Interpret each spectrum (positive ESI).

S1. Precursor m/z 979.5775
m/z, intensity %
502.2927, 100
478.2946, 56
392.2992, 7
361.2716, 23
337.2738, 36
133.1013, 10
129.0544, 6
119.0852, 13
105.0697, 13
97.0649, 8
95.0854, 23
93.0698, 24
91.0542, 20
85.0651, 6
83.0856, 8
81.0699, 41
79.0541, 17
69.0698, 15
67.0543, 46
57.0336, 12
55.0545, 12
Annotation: Small ions: 133.1013 C10H13+, 129.0544 C6H9O3+, 119.0852 C9H11+, 105.0697 C8H9+, 97.0649 C6H9O+, 95.0854 C7H11+, 93.0698 C7H9+, 91.0542 C7H7+, 85.0651 C5H9O+, 83.0856 C6H11+, 81.0699 C6H9+, 79.0541 C6H7+, 69.0698 C5H9+, 67.0543 C5H7+, 57.0336 C3H5O+, 55.0545 C4H7+. Observed at 7.2 min.

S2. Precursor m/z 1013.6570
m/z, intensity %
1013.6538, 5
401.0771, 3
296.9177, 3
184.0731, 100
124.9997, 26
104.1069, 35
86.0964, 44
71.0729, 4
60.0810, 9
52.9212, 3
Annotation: A weak lead: LPC 16:0, C24H50NO7P, [2M+Na]+. This ion alone may not settle the call. Confidence 0.54. Observed at 7.2 min.
Peaks: m/z 60.0810 C3H10N+; m/z 86.0964 C5H12N+; m/z 104.1069 C5H14NO+; m/z 1013.6538 C48H100N2NaO14P2+ precursor

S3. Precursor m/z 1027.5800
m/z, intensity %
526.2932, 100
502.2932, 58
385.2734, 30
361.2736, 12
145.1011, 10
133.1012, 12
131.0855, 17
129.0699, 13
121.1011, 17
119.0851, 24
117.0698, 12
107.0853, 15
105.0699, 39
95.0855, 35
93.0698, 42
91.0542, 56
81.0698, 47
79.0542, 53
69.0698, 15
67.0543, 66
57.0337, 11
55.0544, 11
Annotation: Small ions: 145.1011 C11H13+, 133.1012 C10H13+, 131.0855 C10H11+, 129.0699 C10H9+, 121.1011 C9H13+, 119.0851 C9H11+, 117.0698 C9H9+, 107.0853 C8H11+, 105.0699 C8H9+, 95.0855 C7H11+, 93.0698 C7H9+, 91.0542 C7H7+, 81.0698 C6H9+, 79.0542 C6H7+, 69.0698 C5H9+, 67.0543 C5H7+, 57.0337 C3H5O+, 55.0544 C4H7+. Observed at 7.2 min.

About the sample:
Organism: Mus musculus
MS platform: Q Exactive
Project: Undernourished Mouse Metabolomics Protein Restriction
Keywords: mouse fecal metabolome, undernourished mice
